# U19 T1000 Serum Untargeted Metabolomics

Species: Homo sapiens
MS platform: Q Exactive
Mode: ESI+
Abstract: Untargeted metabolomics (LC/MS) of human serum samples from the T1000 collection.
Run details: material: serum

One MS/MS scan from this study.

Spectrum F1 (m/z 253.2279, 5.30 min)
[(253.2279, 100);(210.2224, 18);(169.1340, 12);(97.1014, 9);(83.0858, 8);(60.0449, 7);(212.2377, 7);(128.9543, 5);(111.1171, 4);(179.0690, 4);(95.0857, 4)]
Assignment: Ion formula probably C15H29N2O+. Estimated probability 0.59.
Ranked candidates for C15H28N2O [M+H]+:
bis(4-ethylpiperidin-1-yl)methanone, CCC1CCN(C(=O)N2CCC(CC)CC2)CC1: 0.29
5-dodecan-6-yl-3-methyl-1,2,4-oxadiazole, CCCCCCC(CCCCC)c1nc(C)no1: 0.03
something else: 0.68
Assigned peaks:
60.0449 C2H6NO+
83.0858 C6H11+
95.0857 C7H11+
97.1014 C7H13+
111.1171 C8H15+
169.1340 C9H17N2O+ (C6H12 lost)
210.2224 C14H28N+ (HNCO lost)
253.2279 C15H29N2O+ precursor
